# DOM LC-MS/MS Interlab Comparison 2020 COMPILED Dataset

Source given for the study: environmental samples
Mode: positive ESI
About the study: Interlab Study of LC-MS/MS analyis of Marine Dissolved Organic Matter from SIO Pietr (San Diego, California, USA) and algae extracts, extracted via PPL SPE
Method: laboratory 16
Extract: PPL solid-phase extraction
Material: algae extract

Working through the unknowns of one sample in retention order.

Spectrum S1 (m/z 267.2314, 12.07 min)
TALL (above 30% of base peak) at m/z 69.070 [C5H9+] 81.070 [C6H9+] 83.085 [C6H11+] 95.085 [C7H11+] 97.101 [C7H13+] 109.101 [C8H13+] 121.101 [C9H13+] 133.101 [C10H13+] 135.116 [C10H15+] 217.195 [C16H25+ (loss of CH6O2)] 235.205 [C16H27O+ (loss of CH4O)].
MEDIUM (5-30%) at m/z 67.054 [C5H7+] 119.085 [C9H11+] 147.116.
Call: Composition C17H31O2+; not identified further.

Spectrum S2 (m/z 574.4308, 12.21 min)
TALL (above 30% of base peak) at m/z 245.138 [C12H21O5+] 301.163 [C15H25O6+] 313.273 [C19H37O3+] 539.393 [C31H55O7+ (loss of H2O + NH3)].
MEDIUM (5-30%) at m/z 57.070 [C4H9+] 95.085 [C7H11+] 109.101 [C8H13+] 121.101 [C9H13+] 135.116 [C10H15+] 163.111 [C11H15O+] 181.122 [C11H17O2+] 191.106 [C12H15O2+] 227.127 [C12H19O4+] 283.154 [C15H23O5+].
Call: Tentative composition C31H60NO8+.

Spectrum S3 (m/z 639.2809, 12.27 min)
TALL (above 30% of base peak) at m/z 565.243 [C33H33N4O5+ (loss of C3H6O2)] 639.279 [precursor].
MEDIUM (5-30%) at m/z 465.227 480.250 503.243 521.253 537.248 [C32H33N4O4+] 580.266 607.253 [C35H35N4O6+ (loss of CH4O)].
SHORT (below 5%) at m/z 479.242 547.233 [C33H31N4O4+ (loss of C3H8O3)].
Call: Tentative composition C36H39N4O7+.

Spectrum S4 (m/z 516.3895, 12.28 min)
TALL (above 30% of base peak) at m/z 83.085 [C6H11+] 111.080 [C7H11O+] 123.080 [C8H11O+] 245.138 [C12H21O5+] 311.257 [C19H35O3+] 313.272 [C19H37O3+] 481.351 [C28H49O6+ (loss of H2O + NH3)] 516.394 [precursor].
MEDIUM (5-30%) at m/z 57.070 [C4H9+] 81.070 [C6H9+] 95.085 [C7H11+] 143.016 189.112 [C9H17O4+] 243.122 [C12H19O5+].
Call: Tentative composition C28H54NO7+.

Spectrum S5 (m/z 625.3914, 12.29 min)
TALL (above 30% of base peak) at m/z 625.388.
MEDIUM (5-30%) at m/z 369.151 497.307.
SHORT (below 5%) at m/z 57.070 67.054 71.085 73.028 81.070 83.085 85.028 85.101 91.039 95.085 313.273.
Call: Low-mass fragments fit 95.085 C7H11+, 91.039 C3H7O3+, 85.101 C6H13+, 85.028 C4H5O2+, 83.085 C6H11+, 81.070 C6H9+, 73.028 C3H5O2+, 71.085 C5H11+, 67.054 C5H7+, 57.070 C4H9+. Formula candidates: C32H58NaO10+ (100% of fragment height); C38H57O5S+ (100% of fragment height). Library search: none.

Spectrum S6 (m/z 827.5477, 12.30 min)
TALL (above 30% of base peak) at m/z 827.547 [precursor].
MEDIUM (5-30%) at m/z 353.229 [C18H34NaO5+] 497.307 [C25H46NaO8+] 571.307 [C27H48NaO11+].
SHORT (below 5%) at m/z 59.049 [C3H7O+] 61.029 [C2H5O2+] 71.085 [C5H11+] 73.028 [C3H5O2+] 85.028 [C4H5O2+] 85.101 [C6H13+] 91.039 [C3H7O3+] 95.085 [C7H11+] 243.083 [C9H16NaO6+] 313.273 [C19H37O3+].
Call: Tentative composition C43H80NaO13+.

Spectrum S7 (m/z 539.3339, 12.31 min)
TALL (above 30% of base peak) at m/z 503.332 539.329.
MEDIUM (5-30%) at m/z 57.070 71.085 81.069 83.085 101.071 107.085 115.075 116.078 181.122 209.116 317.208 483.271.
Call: Precursor loses C4H8 to 483.271. Low-mass fragments fit 115.075 C6H11O2+, 107.085 C8H11+, 101.071 C4H9N2O+, 83.085 C6H11+, 81.069 C6H9+, 71.085 C5H11+, 57.070 C4H9+. No confident formula. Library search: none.

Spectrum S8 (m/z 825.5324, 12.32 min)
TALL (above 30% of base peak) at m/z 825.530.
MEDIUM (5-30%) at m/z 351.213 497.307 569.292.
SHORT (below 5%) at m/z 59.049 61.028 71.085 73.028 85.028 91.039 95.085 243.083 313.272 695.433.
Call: Low-mass fragments fit 95.085 C7H11+, 91.039 C3H7O3+, 85.028 C4H5O2+, 73.028 C3H5O2+, 71.085 C5H11+, 61.028 C2H5O2+, 59.049 C3H7O+. No confident formula. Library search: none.

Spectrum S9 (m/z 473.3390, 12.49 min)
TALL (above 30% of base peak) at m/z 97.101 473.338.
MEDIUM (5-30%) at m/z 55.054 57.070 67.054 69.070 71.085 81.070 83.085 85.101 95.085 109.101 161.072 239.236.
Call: Low-mass fragments fit 109.101 C8H13+, 97.101 C7H13+, 95.085 C7H11+, 85.101 C6H13+, 83.085 C6H11+, 81.070 C6H9+, 71.085 C5H11+, 69.070 C5H9+, 67.054 C5H7+, 57.070 C4H9+, 55.054 C4H7+. No confident formula. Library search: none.

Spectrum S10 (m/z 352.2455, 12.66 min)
TALL (above 30% of base peak) at m/z 81.018 [CH5O4+] 194.115 [C9H17NNaO2+].
MEDIUM (5-30%) at m/z 94.026 [C3H5NNaO+] 108.042 [C4H7NNaO+] 150.089 [C7H13NNaO+] 165.112 [C7H17O4+] 180.099 [C8H15NNaO2+] 210.110 [C9H17NNaO3+].
SHORT (below 5%) at m/z 113.008 122.057 136.073 [C6H11NNaO+].
Call: Ion C18H35NNaO4+, likely [M+Na]+ of C18H35NO4; structure open.
Ranked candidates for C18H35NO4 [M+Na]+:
- CCCCCCCCC1OOC(CCCCCCCC(N)=O)O1 (in silico) (0.19)
- none of these (0.81)

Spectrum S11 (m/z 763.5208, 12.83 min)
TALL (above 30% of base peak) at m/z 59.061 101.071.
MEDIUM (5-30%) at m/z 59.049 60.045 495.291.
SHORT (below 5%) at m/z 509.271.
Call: Low-mass fragments fit 101.071 C4H9N2O+, 60.045 C2H6NO+, 59.061 C2H7N2+, 59.049 C3H7O+. No confident formula. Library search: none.

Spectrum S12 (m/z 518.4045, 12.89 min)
TALL (above 30% of base peak) at m/z 83.085 [C6H11+] 245.138 [C12H21O5+] 313.273 [C19H37O3+] 483.366 [C28H51O6+ (loss of H2O + NH3)].
MEDIUM (5-30%) at m/z 57.070 [C4H9+] 71.085 [C5H11+] 81.070 [C6H9+] 85.101 [C6H13+] 95.085 [C7H11+] 111.080 [C7H11O+] 157.085 [C8H13O3+] 175.096 [C8H15O4+] 189.112 [C9H17O4+] 213.112 [C11H17O4+].
Call: Tentative composition C28H56NO7+.

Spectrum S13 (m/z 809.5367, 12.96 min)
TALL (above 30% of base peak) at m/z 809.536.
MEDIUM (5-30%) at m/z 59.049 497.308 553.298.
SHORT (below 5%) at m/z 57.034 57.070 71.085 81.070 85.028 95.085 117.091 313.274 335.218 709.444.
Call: Low-mass fragments fit 117.091 C6H13O2+, 95.085 C7H11+, 85.028 C4H5O2+, 81.070 C6H9+, 71.085 C5H11+, 59.049 C3H7O+, 57.070 C4H9+, 57.034 C3H5O+. No confident formula. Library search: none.

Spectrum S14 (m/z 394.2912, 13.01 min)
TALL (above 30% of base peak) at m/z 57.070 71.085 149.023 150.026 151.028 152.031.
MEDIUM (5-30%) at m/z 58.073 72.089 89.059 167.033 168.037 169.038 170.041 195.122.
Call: Low-mass fragments fit 89.059 C4H9O2+, 71.085 C5H11+, 57.070 C4H9+. No confident formula. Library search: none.

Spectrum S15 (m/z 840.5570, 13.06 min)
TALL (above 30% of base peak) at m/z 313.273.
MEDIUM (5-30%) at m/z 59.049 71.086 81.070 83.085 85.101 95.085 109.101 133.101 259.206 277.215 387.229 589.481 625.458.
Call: Low-mass fragments fit 133.101 C10H13+, 109.101 C8H13+, 95.085 C7H11+, 85.101 C6H13+, 83.085 C6H11+, 81.070 C6H9+, 71.086 C5H11+, 59.049 C3H7O+. No confident formula. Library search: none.

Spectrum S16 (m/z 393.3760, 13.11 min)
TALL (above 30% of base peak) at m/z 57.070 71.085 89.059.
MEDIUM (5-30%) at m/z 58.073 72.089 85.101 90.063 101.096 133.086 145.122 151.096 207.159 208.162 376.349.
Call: Ion C22H50NO4+, likely [M+NH4]+ of C22H46O4; structure open. The selected precursor is its M+1 isotope peak.

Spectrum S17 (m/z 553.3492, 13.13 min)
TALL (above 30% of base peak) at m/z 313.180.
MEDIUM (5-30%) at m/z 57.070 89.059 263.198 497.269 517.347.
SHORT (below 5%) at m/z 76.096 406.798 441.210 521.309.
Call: Composition C29H54KO7+; not identified further. Another ion of the same compound would help confirm this.

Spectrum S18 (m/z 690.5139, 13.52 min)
TALL (above 30% of base peak) at m/z 482.455 [C30H60NO3+].
MEDIUM (5-30%) at m/z 60.044 [C2H6NO+] 81.070 [C6H9+] 95.085 [C7H11+] 216.195 [C12H26NO2+] 266.284 [C18H36N+] 284.294 [C18H38NO+] 464.445 [C30H58NO2+] 500.466 [C30H62NO4+].
SHORT (below 5%) at m/z 67.054 83.085 [C6H11+] 97.101 [C7H13+] 109.101 254.284.
Call: Likely the lipid HexCer 31:1;O4 (C37H71NO10, [M+H]+).

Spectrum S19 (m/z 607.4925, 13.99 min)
TALL (above 30% of base peak) at m/z 71.085 [C5H11+] 81.070 [C6H9+] 95.085 [C7H11+] 99.080 [C6H11O+] 179.142 [C12H19O+] 277.216 [C18H29O2+] 313.273 [C19H37O3+] 351.252 [C21H35O4+] 589.481 [C37H65O5+ (loss of H2O)].
MEDIUM (5-30%) at m/z 57.070 [C4H9+] 93.070 [C7H9+] 151.112 [C10H15O+] 161.132 [C12H17+] 295.226 [C18H31O3+].
Call: Tentative composition C37H67O6+.

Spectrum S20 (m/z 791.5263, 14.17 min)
TALL (above 30% of base peak) at m/z 791.526 [precursor].
MEDIUM (5-30%) at m/z 59.049 [C3H7O+] 317.208 [C18H30NaO3+] 497.307 [C25H46NaO8+] 535.286 [C27H44NaO9+].
SHORT (below 5%) at m/z 57.034 [C3H5O+] 57.070 [C4H9+] 73.028 [C3H5O2+] 81.070 [C6H9+] 85.028 [C4H5O2+] 91.039 [C3H7O3+] 117.091 [C6H13O2+] 243.083 [C9H16NaO6+] 313.273 [C19H37O3+].
Call: Tentative composition C43H76NaO11+.

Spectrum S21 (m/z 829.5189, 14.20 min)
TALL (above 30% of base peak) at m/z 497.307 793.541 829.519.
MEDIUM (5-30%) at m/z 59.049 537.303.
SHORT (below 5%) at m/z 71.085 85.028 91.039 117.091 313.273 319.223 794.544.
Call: Precursor loses HCl to 793.541. Low-mass fragments fit 59.049 C3H7O+. No confident formula. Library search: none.

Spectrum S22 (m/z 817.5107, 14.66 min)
TALL (above 30% of base peak) at m/z 591.494.
MEDIUM (5-30%) at m/z 353.265 [C19H38NaO4+] 579.279 [C25H48NaO11S+] 749.496 817.510 [precursor].
SHORT (below 5%) at m/z 313.273.
Call: A weak lead: SQDG 32:0, C41H78O12S, [M+Na]+.

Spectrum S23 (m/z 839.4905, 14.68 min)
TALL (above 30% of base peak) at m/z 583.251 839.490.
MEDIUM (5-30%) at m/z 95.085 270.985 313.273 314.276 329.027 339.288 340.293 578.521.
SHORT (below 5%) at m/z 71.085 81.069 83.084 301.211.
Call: Low-mass fragments fit 95.085 C7H11+. No confident formula. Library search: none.

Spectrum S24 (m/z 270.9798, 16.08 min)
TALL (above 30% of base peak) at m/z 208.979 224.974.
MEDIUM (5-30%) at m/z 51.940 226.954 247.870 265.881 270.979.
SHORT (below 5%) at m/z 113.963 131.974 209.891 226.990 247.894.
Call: Reads as inorganic or metal-containing ion.

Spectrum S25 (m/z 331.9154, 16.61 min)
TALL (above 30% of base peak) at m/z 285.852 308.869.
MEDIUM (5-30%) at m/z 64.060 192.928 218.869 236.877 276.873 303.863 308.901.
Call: Reads as inorganic or metal-containing ion.

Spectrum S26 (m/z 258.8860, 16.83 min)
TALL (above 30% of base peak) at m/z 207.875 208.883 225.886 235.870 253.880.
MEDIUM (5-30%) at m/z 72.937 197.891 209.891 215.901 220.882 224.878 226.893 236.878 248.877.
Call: Reads as inorganic or metal-containing ion.
